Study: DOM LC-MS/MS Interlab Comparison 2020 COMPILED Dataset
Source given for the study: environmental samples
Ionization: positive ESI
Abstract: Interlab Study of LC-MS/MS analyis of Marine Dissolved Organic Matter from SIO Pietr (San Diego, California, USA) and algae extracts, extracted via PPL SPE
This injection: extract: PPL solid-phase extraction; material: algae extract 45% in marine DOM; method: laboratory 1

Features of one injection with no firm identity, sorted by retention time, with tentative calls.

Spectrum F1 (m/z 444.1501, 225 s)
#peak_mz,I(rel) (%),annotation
299.0921,24,C17H15O5+
317.1022,34,C17H17O6+
327.0865,25,C18H15O6+
327.1244,26,
345.0981,52,C18H17O7+ loss of CH9NO4
345.1343,43,
363.1079,65,C18H19O8+ loss of CH7NO3
373.0895,31,
373.1299,34,
381.1154,36,
391.0963,60,
391.1466,54,C16H25NO10+•
409.1084,100,
427.1179,39,
Assignment: Ion formula C19H26NO11+; adduct and structure open. This scan alone may not settle the call.

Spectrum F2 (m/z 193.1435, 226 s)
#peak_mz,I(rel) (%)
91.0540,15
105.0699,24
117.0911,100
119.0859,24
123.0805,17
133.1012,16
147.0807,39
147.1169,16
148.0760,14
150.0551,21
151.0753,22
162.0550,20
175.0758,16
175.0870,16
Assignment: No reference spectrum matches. No confident formula. Fragments with one fitting formula: 117.0911 C6H13O2+.

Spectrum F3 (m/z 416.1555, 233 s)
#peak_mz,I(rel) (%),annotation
289.1075,33,C16H17O5+
299.0921,25,C17H15O5+
307.1190,23,
317.1023,50,C17H17O6+ loss of CH9NO4
317.1390,25,
335.1129,66,C17H19O7+ loss of CH7NO3
345.0970,35,C18H17O7+ loss of H9NO3
345.1344,21,
353.1234,34,C17H21O8+ loss of CH5NO2
363.1079,80,C18H19O8+ loss of 2 H2O + NH3
363.1446,37,
381.1168,100,
381.1570,26,
399.1284,41,C18H23O10+ loss of NH3
Assignment: C18H26NO10+; most likely C18H22O10 as [M+NH4]+. No structure assigned.

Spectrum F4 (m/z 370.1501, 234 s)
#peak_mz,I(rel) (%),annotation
243.1014,20,C15H15O3+
261.1118,20,C15H17O4+
271.0960,23,C16H15O4+ loss of CH9NO4
289.1076,50,C16H17O5+ loss of CH7NO3
307.1200,39,
317.1023,49,C17H17O6+ loss of 2 H2O + NH3
317.1392,42,
334.1311,24,
335.1148,100,
335.1505,52,
352.1036,23,
352.1392,36,C17H22NO7+ loss of H2O
353.1278,93,
353.1613,26,
Assignment: Ion formula C17H24NO8+; adduct and structure open.

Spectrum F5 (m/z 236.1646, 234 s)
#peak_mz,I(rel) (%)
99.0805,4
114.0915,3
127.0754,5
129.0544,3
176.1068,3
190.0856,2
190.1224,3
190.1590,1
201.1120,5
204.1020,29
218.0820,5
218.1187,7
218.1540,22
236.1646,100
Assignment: Ion formula C14H22NO2+; adduct and structure open.

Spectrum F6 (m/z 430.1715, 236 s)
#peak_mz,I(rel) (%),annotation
285.1133,31,C17H17O4+
289.1089,32,
303.1237,35,C17H19O5+
313.1083,37,C18H17O5+
331.1188,56,C18H19O6+ loss of CH9NO4
349.0923,37,C17H17O8+ loss of C2H11NO2
349.1295,81,C18H21O7+ loss of CH7NO3
359.1136,52,C19H19O7+ loss of H9NO3
367.0986,32,
377.0861,36,
377.1249,98,
395.0969,48,
395.1357,100,
413.1503,39,
Assignment: Ion formula C19H28NO10+; adduct and structure open.

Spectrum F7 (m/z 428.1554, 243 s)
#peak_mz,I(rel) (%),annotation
301.1071,30,C17H17O5+
319.1183,25,C17H19O6+
329.1021,46,C18H17O6+ loss of CH9NO4
329.1386,25,
347.1132,57,C18H19O7+ loss of CH7NO3
347.1501,27,
357.0981,21,C19H17O7+ loss of H9NO3
357.1336,29,
365.1245,35,C18H21O8+ loss of CH5NO2
375.1074,61,C19H19O8+ loss of 2 H2O + NH3
375.1458,43,
393.1150,100,
393.1571,32,
411.1243,58,
Assignment: C19H26NO10+; most likely C19H22O10 as [M+NH4]+. No structure assigned.

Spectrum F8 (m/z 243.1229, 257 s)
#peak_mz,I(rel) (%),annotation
81.0701,19,C6H9+
95.0856,33,C7H11+
105.0700,21,C8H9+
123.0805,100,C8H11O+
137.0599,15,C8H9O2+
141.0910,17,C8H13O2+
151.0755,42,C9H11O2+ loss of C3H8O3
165.0548,17,C9H9O3+ loss of C3H10O2
169.0864,18,C9H13O3+ loss of C3H6O2
179.1069,15,C11H15O2+ loss of CH2O2 + H2O
187.0965,17,C9H15O4+ loss of C3H4O
193.0496,14,
211.0604,18,
243.1203,26,C12H19O5+ precursor
Assignment: Ion formula C12H19O5+; adduct and structure open. This scan alone may not settle the call.

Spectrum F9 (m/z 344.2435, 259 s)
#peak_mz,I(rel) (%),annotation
86.0966,22,C5H12N+
101.0235,10,C4H5O3+
145.0497,12,C6H9O4+
148.1122,53,C10H14N+
185.1649,17,
204.1232,16,C9H18NO4+
244.1546,78,C12H22NO4+
263.0918,12,
263.1279,10,
291.1228,14,
309.0972,18,
309.1335,18,
327.1074,12,
344.2432,100,C18H34NO5+ precursor
Assignment: Ion formula probably C18H34NO5+.

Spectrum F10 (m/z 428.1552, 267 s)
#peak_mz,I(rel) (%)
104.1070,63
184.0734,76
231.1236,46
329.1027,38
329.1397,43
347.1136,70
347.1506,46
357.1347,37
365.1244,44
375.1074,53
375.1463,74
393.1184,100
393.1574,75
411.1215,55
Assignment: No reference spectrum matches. No confident formula. Precursor loses H2O + NH3 to 393.1184. Fragments with one fitting formula: 104.1070 C5H14NO+.

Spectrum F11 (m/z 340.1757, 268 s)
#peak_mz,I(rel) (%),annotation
88.0394,40,C3H6NO2+
95.0856,21,C7H11+
103.0390,13,C4H7O3+
202.1225,15,C13H16NO+
203.1067,12,C13H15O2+
248.1279,15,C14H18NO3+ loss of C3H8O3
280.1544,55,C15H22NO4+ loss of C2H4O2
304.1906,21,
305.1022,13,
322.1297,18,
322.2022,22,
323.1136,16,
323.1523,12,
340.1758,100,C17H26NO6+ precursor
Assignment: C17H26NO6+; most likely C17H25NO6 as [M+H]+. No structure assigned.
Possible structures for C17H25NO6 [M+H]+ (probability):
  0.14 Acetoxycycloheximide, CC(=O)OC1(C)CC(C)C(=O)C(C(O)CC2CC(=O)NC(=O)C2)C1
  0.06 CCCCCCC1=C(CC(=O)OC)C(=O)N(CCCC(=O)O)C1=O
  0.80 other

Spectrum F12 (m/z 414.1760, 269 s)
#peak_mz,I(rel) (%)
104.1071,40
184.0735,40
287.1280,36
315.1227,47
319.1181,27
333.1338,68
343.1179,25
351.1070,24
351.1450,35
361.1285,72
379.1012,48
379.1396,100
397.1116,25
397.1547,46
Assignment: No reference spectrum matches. Ranked ion formulas (unconfirmed): C19H28NO9+ (77% of fragment height). Under C19H28NO9+: fragment formulas: 379.1396 C19H23O8+, 361.1285 C19H21O7+, 351.1450 C18H23O7+, 351.1070 C17H19O8+, 343.1179 C19H19O6+, 333.1338 C18H21O6+, 319.1181 C17H19O6+, 315.1227 C18H19O5+, 287.1280 C17H19O4+. Precursor loses H2O + NH3 to 379.1396.

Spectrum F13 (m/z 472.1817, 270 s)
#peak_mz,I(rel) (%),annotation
285.1130,24,
299.1281,35,C18H19O4+
327.1229,38,C19H19O5+
345.1339,33,C19H21O6+
355.1180,27,C20H19O6+
359.1121,25,C19H19O7+
373.1282,59,C20H21O7+ loss of CH9NO4
377.1227,31,C19H21O8+ loss of C2H9NO3
391.0997,25,
391.1403,68,C20H23O8+ loss of CH7NO3
401.1179,42,
409.1540,39,
419.1313,100,
437.1450,97,C21H25O10+ loss of H2O + NH3
Assignment: C21H30NO11+; most likely C21H26O11 as [M+NH4]+. No structure assigned.

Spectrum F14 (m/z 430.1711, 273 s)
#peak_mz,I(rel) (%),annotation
285.1122,30,C17H17O4+
289.1079,26,C16H17O5+
303.1229,40,C17H19O5+
313.1073,27,C18H17O5+
317.1024,27,C17H17O6+
331.1177,68,C18H19O6+ loss of CH9NO4
331.1546,28,
349.1285,76,C18H21O7+ loss of CH7NO3
359.1114,31,
367.1392,38,C18H23O8+ loss of CH5NO2
377.1228,88,C19H21O8+ loss of 2 H2O + NH3
377.1611,35,
395.1316,100,
413.1417,32,
Assignment: C19H28NO10+; most likely C19H24O10 as [M+NH4]+. No structure assigned.

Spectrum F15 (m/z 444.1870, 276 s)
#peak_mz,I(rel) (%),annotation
299.1285,34,C18H19O4+
317.1393,34,C18H21O5+
327.1231,39,C19H19O5+
331.1186,40,C18H19O6+
345.1340,76,C19H21O6+ loss of CH9NO4
363.1068,48,C18H19O8+ loss of C2H11NO2
363.1446,79,C19H23O7+ loss of CH7NO3
373.1286,64,C20H21O7+ loss of H9NO3
381.1132,36,
381.1601,33,
391.1001,34,
391.1409,97,
409.1106,52,
409.1558,100,
Assignment: C20H30NO10+; most likely C20H26O10 as [M+NH4]+. No structure assigned.

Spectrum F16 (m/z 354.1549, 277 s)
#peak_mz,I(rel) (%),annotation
227.1071,22,C15H15O2+
245.1174,22,C15H17O3+
273.1125,46,C16H17O4+ loss of CH7NO3
291.1235,32,C16H19O5+ loss of CH5NO2
301.1081,33,C17H17O5+ loss of 2 H2O + NH3
301.1438,31,
319.1187,84,C17H19O6+ loss of H2O + NH3
319.1547,47,
322.1295,19,C16H20NO6+ loss of CH4O
336.1081,24,
336.1458,45,
337.1303,100,
337.1667,30,
354.1559,50,C17H24NO7+ precursor
Assignment: Ion formula C17H24NO7+; adduct and structure open.

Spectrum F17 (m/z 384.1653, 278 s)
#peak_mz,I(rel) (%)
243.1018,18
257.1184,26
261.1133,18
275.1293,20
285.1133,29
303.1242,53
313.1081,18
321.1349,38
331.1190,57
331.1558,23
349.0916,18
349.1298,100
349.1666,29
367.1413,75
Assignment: C18H26NO8+; most likely C18H22O8 as [M+NH4]+. No structure assigned.

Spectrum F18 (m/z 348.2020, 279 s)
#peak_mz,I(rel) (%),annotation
109.0649,31,C7H9O+
109.1014,10,C8H13+
123.0805,12,C8H11O+
155.1068,10,C9H15O2+
169.0860,100,C9H13O3+
172.1333,21,C9H18NO2+
173.1176,10,C9H17O3+
267.1226,12,C14H19O5+ loss of C2H11NO2
272.2012,17,
280.1548,12,C15H22NO4+ loss of CH8O3
295.1176,13,
302.2114,14,
313.1274,11,
313.1646,10,C16H25O6+ loss of H2O + NH3
Assignment: Ion formula probably C16H30NO7+.

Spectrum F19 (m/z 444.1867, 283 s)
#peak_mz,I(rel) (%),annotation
299.1275,36,C18H19O4+
317.1390,32,C18H21O5+
327.1227,36,C19H19O5+
331.1184,31,C18H19O6+
345.1334,64,C19H21O6+ loss of CH9NO4
349.1290,31,C18H21O7+ loss of C2H9NO3
363.1070,41,C18H19O8+ loss of C2H11NO2
363.1445,66,C19H23O7+ loss of CH7NO3
373.1287,40,C20H21O7+ loss of H9NO3
381.1590,34,
391.1404,91,C20H23O8+ loss of 2 H2O + NH3
409.1100,41,
409.1536,100,
427.1673,29,
Assignment: C20H30NO10+; most likely C20H26O10 as [M+NH4]+. No structure assigned.

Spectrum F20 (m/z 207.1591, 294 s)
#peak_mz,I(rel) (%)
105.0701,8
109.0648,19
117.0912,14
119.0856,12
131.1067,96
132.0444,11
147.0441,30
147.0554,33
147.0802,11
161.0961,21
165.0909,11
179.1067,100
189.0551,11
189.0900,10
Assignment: C10H23O4+; most likely C10H22O4 as [M+H]+. No structure assigned. Some main peaks are unassigned, so the spectrum may be mixed.

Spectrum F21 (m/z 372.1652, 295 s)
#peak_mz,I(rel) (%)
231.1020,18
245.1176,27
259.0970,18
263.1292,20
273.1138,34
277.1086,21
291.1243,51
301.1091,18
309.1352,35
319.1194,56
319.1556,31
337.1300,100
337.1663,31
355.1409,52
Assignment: C17H26NO8+; most likely C17H22O8 as [M+NH4]+. No structure assigned.

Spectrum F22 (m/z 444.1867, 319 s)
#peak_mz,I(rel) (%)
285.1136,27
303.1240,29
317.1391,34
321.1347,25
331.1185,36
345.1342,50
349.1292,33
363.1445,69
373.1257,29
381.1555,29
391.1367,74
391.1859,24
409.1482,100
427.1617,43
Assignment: C20H30NO10+; most likely C20H26O10 as [M+NH4]+. No structure assigned.

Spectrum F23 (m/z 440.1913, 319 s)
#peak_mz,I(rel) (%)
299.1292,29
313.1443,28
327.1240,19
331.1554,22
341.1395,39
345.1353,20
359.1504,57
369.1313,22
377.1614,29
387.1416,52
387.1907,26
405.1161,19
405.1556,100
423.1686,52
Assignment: C21H30NO9+; most likely C21H26O9 as [M+NH4]+. No structure assigned.

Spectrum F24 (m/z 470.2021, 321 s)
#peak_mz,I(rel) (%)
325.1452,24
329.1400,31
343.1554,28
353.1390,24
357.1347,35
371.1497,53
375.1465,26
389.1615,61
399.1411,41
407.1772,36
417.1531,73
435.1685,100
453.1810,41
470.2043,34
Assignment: C22H32NO10+; most likely C22H28O10 as [M+NH4]+. No structure assigned.

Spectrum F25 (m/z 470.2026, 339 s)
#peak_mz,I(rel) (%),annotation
283.1328,31,
297.1485,28,C19H21O3+
329.1386,34,C19H21O5+
343.1168,29,C19H19O6+
343.1546,49,C20H23O5+
357.1334,49,C20H21O6+
371.1493,45,C21H23O6+ loss of CH9NO4
375.1416,38,
389.1590,68,C21H25O7+ loss of CH7NO3
399.1385,30,
407.1737,41,
417.1517,91,
435.1636,100,
453.1761,45,C22H29O10+ loss of NH3
Assignment: C22H32NO10+; most likely C22H28O10 as [M+NH4]+. No structure assigned.

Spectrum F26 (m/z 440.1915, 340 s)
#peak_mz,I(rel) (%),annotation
299.1276,23,C18H19O4+
313.1439,35,C19H21O4+
317.1387,19,C18H21O5+
327.1228,24,C19H19O5+
331.1543,19,C19H23O5+
341.1385,31,C20H21O5+ loss of CH9NO4
345.1338,30,C19H21O6+ loss of C2H9NO3
359.1492,57,C20H23O6+ loss of CH7NO3
377.1603,39,C20H25O7+ loss of CH5NO2
387.1440,55,C21H23O7+ loss of 2 H2O + NH3
387.1822,32,
405.1523,100,
405.1936,28,
423.1643,60,C21H27O9+ loss of NH3
Assignment: C21H30NO9+; most likely C21H26O9 as [M+NH4]+. No structure assigned.

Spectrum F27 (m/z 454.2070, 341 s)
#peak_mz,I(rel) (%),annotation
95.0857,25,C7H11+
327.1589,29,C20H23O4+
355.1540,45,C21H23O5+ loss of CH9NO4
359.1490,31,C20H23O6+ loss of C2H9NO3
373.1232,32,
373.1664,57,
383.1494,28,C22H23O6+ loss of H9NO3
391.1320,29,
391.1816,41,
401.1605,77,C22H25O7+ loss of 2 H2O + NH3
419.1292,49,
419.1763,100,
437.1389,30,
437.1904,48,
Assignment: Ion formula C22H32NO9+; adduct and structure open.

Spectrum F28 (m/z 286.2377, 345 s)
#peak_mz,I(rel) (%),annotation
100.1122,100,C6H14N+
123.0808,2,
125.0599,6,C7H9O2+
177.1273,2,
191.1068,3,
205.1224,6,
209.1176,6,
223.0977,2,
223.1326,5,
233.1174,5,
251.1282,14,
269.1029,3,
269.1387,14,
286.2388,4,C16H32NO3+ precursor
Assignment: Ion formula probably C16H32NO3+.

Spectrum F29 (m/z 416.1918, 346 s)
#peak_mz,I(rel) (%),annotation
137.0597,45,C8H9O2+
155.0705,71,C8H11O3+
167.0705,38,C9H11O3+
195.0651,42,C10H11O4+
227.0892,35,
245.1012,100,
317.1385,35,C18H21O5+ loss of CH9NO4
321.1337,39,C17H21O6+ loss of C2H9NO3
335.1487,60,C18H23O6+ loss of CH7NO3
349.1284,37,C18H21O7+ loss of CH9NO2
353.1599,40,C18H25O7+ loss of CH5NO2
363.1436,64,C19H23O7+ loss of 2 H2O + NH3
381.1537,96,C19H25O8+ loss of H2O + NH3
399.1648,37,C19H27O9+ loss of NH3
Assignment: C19H30NO9+; most likely C19H26O9 as [M+NH4]+. No structure assigned.
